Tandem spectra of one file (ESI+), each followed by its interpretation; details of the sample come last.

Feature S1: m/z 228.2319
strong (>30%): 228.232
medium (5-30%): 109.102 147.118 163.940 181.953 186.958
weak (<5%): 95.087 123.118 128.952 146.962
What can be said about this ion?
Ion formula C14H30NO+; adduct and structure open. A better scan would help confirm this. Retention 3.5 min.

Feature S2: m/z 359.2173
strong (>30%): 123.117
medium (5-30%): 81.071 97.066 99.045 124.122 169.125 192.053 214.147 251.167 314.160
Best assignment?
Ion C17H31N2O6+, likely [M+NH4]+ of C17H27NO6; structure open. Confidence 0.84. Retention 3.6 min.
Peaks: 97.066 C6H9O+; 99.045 C5H7O2+; 123.117 C9H15+; 192.053 C9H8N2O3+•; 214.147 C14H18N2+•; 314.160 C15H24NO6+ (loss of C2H7N)

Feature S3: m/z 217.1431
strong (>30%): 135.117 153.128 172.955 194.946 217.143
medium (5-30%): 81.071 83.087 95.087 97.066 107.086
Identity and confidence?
[M+H]+ of C11H20O4, probably Undecanedioic acid, O=C(O)CCCCCCCCCC(=O)O. Likely class: Fatty Acyls. Confidence 0.86. Retention 3.6 min.
Chance of each structure for C11H20O4 [M+H]+: 0.86 Undecanedioic acid, O=C(O)CCCCCCCCCC(=O)O; 0.14 other
Peaks: 81.071 C6H9+; 95.087 C7H11+; 97.066 C6H9O+; 107.086 C8H11+; 135.117 C10H15+ (loss of CH6O4); 153.128 C10H17O+ (loss of CH2O2 + H2O); 217.143 C11H21O4+ (precursor)

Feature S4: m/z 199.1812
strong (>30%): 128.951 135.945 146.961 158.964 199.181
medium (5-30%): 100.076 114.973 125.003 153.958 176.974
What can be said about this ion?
Ion formula probably C11H23N2O+. This spectrum alone may not be enough to confirm it. Some main peaks are unassigned, so the spectrum may be mixed. Retention 3.6 min.

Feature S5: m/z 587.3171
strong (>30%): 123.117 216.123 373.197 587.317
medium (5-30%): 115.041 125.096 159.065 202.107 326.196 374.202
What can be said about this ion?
Small ions: 125.096 C8H13O+, 123.117 C9H15+. No confident formula. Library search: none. Retention 3.6 min.

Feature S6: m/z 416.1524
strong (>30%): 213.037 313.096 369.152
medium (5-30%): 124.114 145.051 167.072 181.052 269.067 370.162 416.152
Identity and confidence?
No confident formula. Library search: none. Retention 3.5 min.

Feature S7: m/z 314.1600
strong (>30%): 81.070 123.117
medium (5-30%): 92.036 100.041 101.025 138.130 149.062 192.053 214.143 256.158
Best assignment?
Mass differences fit C6H8O6 to 138.130. Small ions: 123.117 C9H15+, 81.070 C6H9+. Tentative formulas, best first: C15H24NO6+ (score 0.12, explains 27%). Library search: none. Retention 3.6 min.

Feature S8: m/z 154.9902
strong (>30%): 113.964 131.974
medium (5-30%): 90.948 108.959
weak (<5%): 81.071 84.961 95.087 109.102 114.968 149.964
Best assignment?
Likely iron adduct ion: FeC4H7N2O+. Confidence 0.92. Retention 3.6 min.

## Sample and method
Listed for the study as a whole: Homo sapiens, environmental samples
Acquired on: Orbitrap (Q-Exactive)
Preparation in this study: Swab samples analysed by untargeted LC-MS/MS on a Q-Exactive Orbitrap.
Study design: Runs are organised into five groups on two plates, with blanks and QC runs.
Sample: material: swab
